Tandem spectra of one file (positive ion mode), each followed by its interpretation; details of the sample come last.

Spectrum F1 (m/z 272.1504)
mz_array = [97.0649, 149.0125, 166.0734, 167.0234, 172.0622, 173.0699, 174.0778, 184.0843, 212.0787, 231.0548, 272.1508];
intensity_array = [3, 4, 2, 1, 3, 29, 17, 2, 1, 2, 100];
ann = ["C6H9O+", "", "C6H8N5O+", "", "C8H6N5+ (piece *Cc1cnc2c3[nH]cnc3ncn12)", "C8H7N5+•", "C8H8N5+ (piece *Cc1cnc2c3[nH]cnc3ncn12)", "", "", "", "C14H18N5O+ precursor"]
Call: [M+H]+ of C14H17N5O, probably 1,N6-4-Oxo-(2E)-nonenal-adenine, CCCCCC(=O)Cc1cnc2c3[nH]cnc3ncn12. Observed at 8.8 min.
Candidates for C14H17N5O [M+H]+, with the chance of each: 1,N6-4-Oxo-(2E)-nonenal-adenine, CCCCCC(=O)Cc1cnc2c3[nH]cnc3ncn12: 0.76 | not listed: 0.24

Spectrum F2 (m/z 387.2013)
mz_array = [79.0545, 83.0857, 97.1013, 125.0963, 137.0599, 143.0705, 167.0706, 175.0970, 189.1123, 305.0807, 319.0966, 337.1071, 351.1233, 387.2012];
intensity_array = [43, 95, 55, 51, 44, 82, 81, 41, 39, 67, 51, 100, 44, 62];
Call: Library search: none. Formula: undetermined. Small ions: 143.0705 C7H11O3+, 125.0963 C8H13O+, 97.1013 C7H13+, 83.0857 C6H11+, 79.0545 C6H7+. Observed at 9.5 min.

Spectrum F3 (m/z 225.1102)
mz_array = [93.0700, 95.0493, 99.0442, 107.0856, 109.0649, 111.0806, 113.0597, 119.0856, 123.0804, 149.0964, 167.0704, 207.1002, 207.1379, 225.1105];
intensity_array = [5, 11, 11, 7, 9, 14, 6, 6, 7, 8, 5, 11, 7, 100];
ann = ["C7H9+", "C6H7O+", "C5H7O2+", "C8H11+", "C7H9O+", "C7H11O+", "C6H9O2+", "C9H11+", "C8H11O+", "C10H13O+ (H5NaO3 lost)", "", "C10H16NaO3+ (H2O lost)", "", "C10H18NaO4+ precursor"]
Call: C10H18NaO4+; most likely C10H18O4 as [M+Na]+. No structure assigned. Observed at 8.0 min.

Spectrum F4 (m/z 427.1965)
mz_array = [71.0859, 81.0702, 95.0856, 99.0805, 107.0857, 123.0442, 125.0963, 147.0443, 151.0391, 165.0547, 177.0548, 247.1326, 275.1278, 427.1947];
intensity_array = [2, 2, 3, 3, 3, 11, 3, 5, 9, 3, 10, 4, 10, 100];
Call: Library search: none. Candidate ion formulas, none certain: C21H31O9+ (score 0.88, explains 96%). If right, neutral C21H30O9, [M+H]+. Under C21H31O9+: peaks explained: 275.1278 C16H19O4+, 247.1326 C15H19O3+, 177.0548 C10H9O3+, 165.0547 C9H9O3+, 151.0391 C8H7O3+, 147.0443 C9H7O2+, 125.0963 C8H13O+, 123.0442 C7H7O2+, 107.0857 C8H11+, 99.0805 C6H11O+, 95.0856 C7H11+, 81.0702 C6H9+, 71.0859 C5H11+. Losses from the precursor: C6H12O6 to 247.1326. Observed at 9.6 min.

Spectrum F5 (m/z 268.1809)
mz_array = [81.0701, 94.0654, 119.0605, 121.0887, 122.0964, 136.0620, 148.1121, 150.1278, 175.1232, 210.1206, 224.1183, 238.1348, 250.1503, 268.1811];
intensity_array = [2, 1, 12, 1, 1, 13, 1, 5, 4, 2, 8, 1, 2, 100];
ann = ["C6H9+", "C6H8N+", "C7H7N2+", "C8H11N+•", "C8H12N+", "", "C10H14N+", "C10H16N+", "C11H15N2+ (C6H7N lost)", "", "C14H14N3+ (C3H8 lost)", "C15H16N3+ (C2H6 lost)", "", "C17H22N3+ precursor"]
Call: C17H22N3+; most likely C17H21N3 as [M+H]+. No structure assigned. Observed at 9.6 min.

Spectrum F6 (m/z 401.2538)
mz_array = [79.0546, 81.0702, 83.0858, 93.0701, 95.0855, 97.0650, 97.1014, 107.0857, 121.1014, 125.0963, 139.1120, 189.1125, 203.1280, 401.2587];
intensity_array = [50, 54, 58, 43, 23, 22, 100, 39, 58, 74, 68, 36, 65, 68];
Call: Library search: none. Candidate ion formulas, none certain: C21H37O7+ (score 0.83, explains 97%). If right, neutral C21H36O7, [M+H]+. Under C21H37O7+: main product ions: 203.1280 C10H19O4+, 189.1125 C9H17O4+, 139.1120 C9H15O+, 125.0963 C8H13O+, 121.1014 C9H13+, 107.0857 C8H11+, 97.1014 C7H13+, 97.0650 C6H9O+, 95.0855 C7H11+, 93.0701 C7H9+, 83.0858 C6H11+, 81.0702 C6H9+, 79.0546 C6H7+. Observed at 10.2 min.

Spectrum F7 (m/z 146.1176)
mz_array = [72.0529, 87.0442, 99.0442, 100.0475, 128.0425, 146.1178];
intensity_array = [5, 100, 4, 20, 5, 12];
ann = ["", "C4H7O2+ (C3H9N lost)", "", "", "", "C7H16NO2+ precursor"]
Call: Tentatively Acetylcholine, CC(=O)OCC[N+](C)(C)C (C7H16NO2, [M]+). Observed at 1.1 min.
Candidates for C7H16NO2 [M]+, with the chance of each: Acetylcholine, CC(=O)OCC[N+](C)(C)C: 0.66 | not listed: 0.34

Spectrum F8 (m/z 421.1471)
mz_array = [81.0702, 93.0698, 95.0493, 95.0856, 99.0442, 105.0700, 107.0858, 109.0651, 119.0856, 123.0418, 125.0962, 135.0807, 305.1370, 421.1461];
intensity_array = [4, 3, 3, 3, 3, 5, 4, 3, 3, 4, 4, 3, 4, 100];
ann = ["C6H9+", "C7H9+", "C6H7O+", "C7H11+", "C5H7O2+", "C8H9+", "C8H11+", "C7H9O+", "C9H11+", "C5H8NaO2+", "C8H13O+", "C9H11O+", "C15H22NaO5+", "C19H26NaO9+ precursor"]
Call: Tentative composition C19H26NaO9+. Observed at 9.8 min.
Candidates for C19H26O9 [M+Na]+, with the chance of each: CC(=O)OCC12C(C=C(C)C(O)C1O)OC1C(O)C(OC(C)=O)C2(C)C12CO2: 0.15 | not listed: 0.85

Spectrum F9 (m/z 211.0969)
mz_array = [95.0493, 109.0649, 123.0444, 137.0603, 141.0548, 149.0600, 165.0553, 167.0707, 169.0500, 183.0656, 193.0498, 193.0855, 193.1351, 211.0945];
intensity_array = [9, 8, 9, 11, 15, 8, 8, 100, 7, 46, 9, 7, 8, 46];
ann = ["C6H7O+", "C7H9O+", "C7H7O2+ (C4H8O2 lost)", "C8H9O2+ (C3H6O2 lost)", "C7H9O3+ (C4H6O lost)", "C9H9O2+ (C2H6O2 lost)", "C9H9O3+ (C2H6O lost)", "C9H11O3+ (C2H4O lost)", "C8H9O4+ (C3H6 lost)", "C9H11O4+ (C2H4 lost)", "", "C11H13O3+ (H2O lost)", "", "C11H15O4+ precursor"]
Call: Composition C11H15O4+; not identified further. A better scan would help confirm this. Observed at 7.6 min.

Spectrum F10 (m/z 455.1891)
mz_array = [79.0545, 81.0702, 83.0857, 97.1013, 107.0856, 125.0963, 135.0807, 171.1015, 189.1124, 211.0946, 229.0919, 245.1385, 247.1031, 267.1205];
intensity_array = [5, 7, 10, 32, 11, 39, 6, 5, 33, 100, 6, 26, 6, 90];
ann = ["C6H7+", "C6H9+", "C6H11+", "C7H13+", "C8H11+", "C8H13O+", "C9H11O+", "C9H15O3+", "C9H17O4+", "C9H16NaO4+", "C7H17O8+", "C12H21O5+", "", "C12H20NaO5+"]
Call: Tentative composition C20H32NaO10+. A better scan would help confirm this. Observed at 10.0 min.

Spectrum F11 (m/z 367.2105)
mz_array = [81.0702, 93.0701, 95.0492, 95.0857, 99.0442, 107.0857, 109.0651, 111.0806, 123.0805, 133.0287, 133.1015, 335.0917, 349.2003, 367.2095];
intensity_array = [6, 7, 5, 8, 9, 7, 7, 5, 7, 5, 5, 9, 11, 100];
ann = ["C6H9+", "C7H9+", "C6H7O+", "C7H11+", "C5H7O2+", "C8H11+", "C7H9O+", "C7H11O+", "C8H11O+", "C8H5O2+", "C10H13+", "", "C18H30NaO5+ (H2O lost)", "C18H32NaO6+ precursor"]
Call: Tentative composition C18H32NaO6+. Observed at 10.1 min.

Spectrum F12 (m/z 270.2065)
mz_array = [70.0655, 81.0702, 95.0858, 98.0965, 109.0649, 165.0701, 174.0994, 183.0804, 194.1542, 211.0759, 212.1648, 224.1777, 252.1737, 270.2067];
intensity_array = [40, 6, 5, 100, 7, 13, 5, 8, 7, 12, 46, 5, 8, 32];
ann = ["C4H8N+", "C6H9+", "C7H11+", "C6H12N+", "C7H9O+", "", "", "", "C12H20NO+ (C3H8O2 lost)", "", "C12H22NO2+ (C3H6O lost)", "", "", "C15H28NO3+ precursor"]
Call: C15H28NO3+; most likely C15H27NO3 as [M+H]+. No structure assigned. Observed at 8.4 min.

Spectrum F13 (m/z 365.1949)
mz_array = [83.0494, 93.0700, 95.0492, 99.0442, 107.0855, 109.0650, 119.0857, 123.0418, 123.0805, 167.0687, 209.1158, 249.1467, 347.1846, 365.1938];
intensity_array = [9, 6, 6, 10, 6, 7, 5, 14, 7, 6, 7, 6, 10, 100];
ann = ["C5H7O+", "C7H9+", "C6H7O+", "C5H7O2+", "C8H11+", "C7H9O+", "C9H11+", "C5H8NaO2+", "C8H11O+", "C7H12NaO3+", "C10H18NaO3+", "C13H22NaO3+", "C18H28NaO5+ (H2O lost)", "C18H30NaO6+ precursor"]
Call: Tentative composition C18H30NaO6+. A better scan would help confirm this. Observed at 9.8 min.

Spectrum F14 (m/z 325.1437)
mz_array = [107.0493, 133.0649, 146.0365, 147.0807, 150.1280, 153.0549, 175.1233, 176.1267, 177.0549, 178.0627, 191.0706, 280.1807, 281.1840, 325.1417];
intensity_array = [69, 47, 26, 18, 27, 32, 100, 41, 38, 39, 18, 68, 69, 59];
ann = ["C7H7O+", "C9H9O+", "C9H6O2+•", "C10H11O+", "", "C8H9O3+", "", "", "C10H9O3+", "C10H10O3+•", "C11H11O3+", "", "", "C20H21O4+ precursor"]
Call: Tentative composition C20H21O4+. Observed at 9.7 min.

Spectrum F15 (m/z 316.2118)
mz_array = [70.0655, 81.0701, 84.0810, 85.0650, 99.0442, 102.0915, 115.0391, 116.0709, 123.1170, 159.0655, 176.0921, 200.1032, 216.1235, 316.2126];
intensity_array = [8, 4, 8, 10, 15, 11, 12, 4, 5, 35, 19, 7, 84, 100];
ann = ["C4H8N+", "C6H9+", "C5H10N+", "C5H9O+", "C5H7O2+", "C5H12NO+", "C5H7O3+", "C5H10NO2+", "C9H15+", "C7H11O4+", "C7H14NO4+", "", "C10H18NO4+", "C16H30NO5+ precursor"]
Call: Tentatively COC(=O)CCC(=O)OCCN1C(C)(C)CC(O)CC1(C)C (C16H29NO5, [M+H]+). Observed at 1.3 min.
Candidates for C16H29NO5 [M+H]+, with the chance of each: COC(=O)CCC(=O)OCCN1C(C)(C)CC(O)CC1(C)C: 0.65 | C=C(CC(=O)OC)OOCCN1C(C)(C)CC(O)CC1(C)C: 0.06 | COC(=O)CCC(=O)OCCN1C(C)(C)CCC(O)C1(C)C: 0.03 | not listed: 0.26

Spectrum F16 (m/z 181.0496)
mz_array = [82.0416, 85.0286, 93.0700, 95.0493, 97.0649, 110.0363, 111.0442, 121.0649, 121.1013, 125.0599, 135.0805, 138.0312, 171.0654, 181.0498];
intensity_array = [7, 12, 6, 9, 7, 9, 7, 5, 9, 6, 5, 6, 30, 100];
ann = ["", "C4H5O2+ (C5H4O2 lost)", "C7H9+ (C2O4 lost)", "C6H7O+ (C3H2O3 lost)", "C6H9O+ (C3O3 lost)", "C6H6O2+•", "C6H7O2+ (C3H2O2 lost)", "", "", "C7H9O2+ (C2O2 lost)", "", "C7H6O3+•", "", "C9H9O4+ precursor"]
Call: Composition C9H9O4+; not identified further. Observed at 9.0 min.

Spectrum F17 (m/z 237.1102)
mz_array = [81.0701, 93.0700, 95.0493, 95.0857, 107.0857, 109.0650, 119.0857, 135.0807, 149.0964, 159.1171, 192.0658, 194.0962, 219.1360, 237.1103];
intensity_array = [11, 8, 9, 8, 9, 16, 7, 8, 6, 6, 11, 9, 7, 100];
ann = ["C6H9+", "C7H9+", "C6H7O+", "C7H11+", "C8H11+", "C7H9O+", "C9H11+", "C9H11O+", "C10H13O+ (CH5NaO3 lost)", "", "", "", "", "C11H18NaO4+ precursor"]
Call: Tentative composition C11H18NaO4+. Possibly formed in the source. Observed at 9.9 min.

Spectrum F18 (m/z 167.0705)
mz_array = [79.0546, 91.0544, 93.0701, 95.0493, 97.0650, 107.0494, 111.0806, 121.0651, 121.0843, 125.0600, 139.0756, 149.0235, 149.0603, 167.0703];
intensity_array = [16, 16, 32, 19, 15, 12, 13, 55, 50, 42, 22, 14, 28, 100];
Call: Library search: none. Formula: undetermined. Losses from the precursor: H2O to 149.0603, C2H2O to 125.0600, CH2O2 to 121.0651, C2H2O3 to 93.0701. Small ions: 125.0600 C7H9O2+, 121.0651 C8H9O+, 111.0806 C7H11O+, 107.0494 C7H7O+, 97.0650 C6H9O+, 95.0493 C6H7O+, 93.0701 C7H9+, 91.0544 C7H7+, 79.0546 C6H7+. Often a marker: 91.0544 (benzyl or tropylium); isomers are possible. Observed at 3.8 min.

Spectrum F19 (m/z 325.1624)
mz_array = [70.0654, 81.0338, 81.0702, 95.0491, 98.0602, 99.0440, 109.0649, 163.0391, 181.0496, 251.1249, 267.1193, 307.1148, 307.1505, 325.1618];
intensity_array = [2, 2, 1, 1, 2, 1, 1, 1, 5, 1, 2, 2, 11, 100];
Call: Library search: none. Formula: undetermined. Small ions: 109.0649 C7H9O+, 98.0602 C5H8NO+, 81.0702 C6H9+, 81.0338 C5H5O+, 70.0654 C4H8N+. Often a marker: 70.0654 (proline immonium); isomers are possible. Observed at 8.1 min.

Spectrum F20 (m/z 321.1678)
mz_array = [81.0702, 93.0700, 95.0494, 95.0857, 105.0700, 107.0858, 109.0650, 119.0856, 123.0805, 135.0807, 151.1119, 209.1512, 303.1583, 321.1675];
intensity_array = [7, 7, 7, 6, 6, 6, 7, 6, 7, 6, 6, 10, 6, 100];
ann = ["C6H9+", "C7H9+", "C6H7O+", "C7H11+", "C8H9+", "C8H11+", "C7H9O+", "C9H11+", "C8H11O+", "C9H11O+", "C10H15O+", "C11H22NaO2+", "C16H24NaO4+ (H2O lost)", "C16H26NaO5+ precursor"]
Call: C16H26NaO5+; most likely C16H26O5 as [M+Na]+. No structure assigned. A better scan would help confirm this. Observed at 9.9 min.
Candidates for C16H26O5 [M+Na]+, with the chance of each: CC1CCC2C(C)C(O)OC3OC4(C)CCC1C32COO4: 0.08 | Artemether, COC1OC2OC3(C)CCC4C(C)CCC(C1C)C24OO3: 0.05 | not listed: 0.87

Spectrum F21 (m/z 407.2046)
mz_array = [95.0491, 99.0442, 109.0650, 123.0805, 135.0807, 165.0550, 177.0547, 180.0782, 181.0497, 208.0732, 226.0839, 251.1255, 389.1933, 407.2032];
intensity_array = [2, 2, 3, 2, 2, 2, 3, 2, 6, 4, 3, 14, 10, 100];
ann = ["C6H7O+", "C5H7O2+", "C7H9O+", "C8H11O+", "C9H11O+", "C9H9O3+", "C10H9O3+", "C10H12O3+•", "C9H9O4+", "C11H12O4+•", "C11H14O5+•", "C12H20NaO4+", "C20H30NaO6+ (H2O lost)", "C20H32NaO7+ precursor"]
Call: Tentative composition C20H32NaO7+. This spectrum alone may not be enough to confirm it. Observed at 9.3 min.

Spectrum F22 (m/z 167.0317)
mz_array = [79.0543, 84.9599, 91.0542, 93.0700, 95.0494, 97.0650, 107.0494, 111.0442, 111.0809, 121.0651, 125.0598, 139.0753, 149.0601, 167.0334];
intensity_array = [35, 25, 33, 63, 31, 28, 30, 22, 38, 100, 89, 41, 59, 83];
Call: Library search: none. Formula: undetermined. Small ions: 111.0442 C6H7O2+, 95.0494 C6H7O+. Observed at 0.9 min.

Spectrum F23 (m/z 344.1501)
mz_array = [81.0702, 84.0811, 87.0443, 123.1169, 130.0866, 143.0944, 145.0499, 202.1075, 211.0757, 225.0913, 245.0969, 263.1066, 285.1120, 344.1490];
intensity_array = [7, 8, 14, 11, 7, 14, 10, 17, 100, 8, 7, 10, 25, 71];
ann = ["C6H9+", "C5H10N+", "C4H7O2+", "C9H15+", "C6H12NO2+", "", "C6H9O4+", "C9H16NO4+", "C14H11O2+", "C15H13O2+", "C18H13O+ (CH9NO4 lost)", "C18H15O2+ (CH7NO3 lost)", "C17H17O4+ (C2H5NO lost)", "C19H22NO5+ precursor"]
Call: Tentative composition C19H22NO5+. A better scan would help confirm this. Observed at 7.7 min.

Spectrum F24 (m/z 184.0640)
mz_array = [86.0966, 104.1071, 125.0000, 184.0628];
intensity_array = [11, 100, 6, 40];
ann = ["C5H12N+ (H2O4S lost)", "C5H14NO+ choline", "", "C5H14NO4S+ precursor"]
Call: [M+H]+ of C5H13NO4S, probably choline sulfate, C[N+](C)(C)CCOS(=O)(=O)[O-]. Likely class: Organic sulfuric acids and derivatives. Observed at 1.2 min.
Candidates for C5H13NO4S [M+H]+, with the chance of each: choline sulfate, C[N+](C)(C)CCOS(=O)(=O)[O-]: 0.73 | not listed: 0.27

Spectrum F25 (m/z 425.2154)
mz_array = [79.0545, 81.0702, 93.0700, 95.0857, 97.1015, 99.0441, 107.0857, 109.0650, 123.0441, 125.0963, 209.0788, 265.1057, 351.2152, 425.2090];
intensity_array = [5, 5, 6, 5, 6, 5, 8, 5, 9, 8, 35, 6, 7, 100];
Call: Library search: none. Candidate ion formulas, none certain: C20H34NaO8+ (score 0.17, explains 100%). Losses from the precursor: C2H2O3 to 351.2152. Small ions: 125.0963 C8H13O+, 109.0650 C7H9O+, 107.0857 C8H11+, 99.0441 C5H7O2+, 97.1015 C7H13+, 95.0857 C7H11+, 93.0700 C7H9+, 81.0702 C6H9+, 79.0545 C6H7+. Observed at 9.6 min.

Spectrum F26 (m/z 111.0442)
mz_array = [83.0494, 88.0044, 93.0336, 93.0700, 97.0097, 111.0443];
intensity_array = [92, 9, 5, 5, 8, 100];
ann = ["C5H7O+ (CO lost)", "", "C6H5O+ (H2O lost)", "", "", "C6H7O2+ precursor"]
Call: C6H7O2+; most likely C6H6O2 as [M+H]+. No structure assigned. Observed at 7.3 min.
Candidates for C6H6O2 [M+H]+, with the chance of each: Hydroquinone, Oc1ccc(O)cc1: 0.09 | Resorcinol, Oc1cccc(O)c1: 0.06 | Catechol, Oc1ccccc1O: 0.06 | 5-Methylfurfural, Cc1ccc(C=O)o1: 0.04 | not listed: 0.75

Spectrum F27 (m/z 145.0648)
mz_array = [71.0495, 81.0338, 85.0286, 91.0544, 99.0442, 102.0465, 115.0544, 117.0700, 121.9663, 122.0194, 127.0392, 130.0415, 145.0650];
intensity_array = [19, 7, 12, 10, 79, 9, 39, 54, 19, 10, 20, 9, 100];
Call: Composition C10H9O+; not identified further. Observed at 8.7 min.

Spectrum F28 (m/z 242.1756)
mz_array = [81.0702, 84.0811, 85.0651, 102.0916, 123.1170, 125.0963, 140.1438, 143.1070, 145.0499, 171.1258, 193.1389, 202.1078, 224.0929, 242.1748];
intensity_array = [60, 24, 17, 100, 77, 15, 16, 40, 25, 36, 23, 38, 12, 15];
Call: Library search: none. Candidate ion formulas, none certain: C13H24NO3+ (score 0.86, explains 73%). If right, neutral C13H23NO3, [M+H]+. Under C13H24NO3+: fragment formulas: 143.1070 C8H15O2+, 140.1438 C9H18N+, 125.0963 C8H13O+, 123.1170 C9H15+, 102.0916 C5H12NO+, 85.0651 C5H9O+, 84.0811 C5H10N+, 81.0702 C6H9+. Observed at 7.6 min.

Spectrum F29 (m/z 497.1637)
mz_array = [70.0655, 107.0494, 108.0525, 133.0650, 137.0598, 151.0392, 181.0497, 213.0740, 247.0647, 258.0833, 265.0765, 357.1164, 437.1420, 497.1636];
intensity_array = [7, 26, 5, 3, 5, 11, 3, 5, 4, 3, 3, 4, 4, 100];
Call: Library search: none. Formula: undetermined. Losses from the precursor: C2H4O2 to 437.1420. Small ions: 107.0494 C7H7O+, 70.0655 C4H8N+. Often a marker: 70.0655 (proline immonium); isomers are possible. Observed at 8.9 min.

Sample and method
Source: Solanum lycopersicum
Instrument: Q Exactive
Preparation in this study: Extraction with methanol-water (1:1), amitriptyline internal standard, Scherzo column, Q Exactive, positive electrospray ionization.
Extract: methanol-water (1:1)
Method: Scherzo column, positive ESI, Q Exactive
Material: Skin
Title: Tomato Endophyte Positive Mode
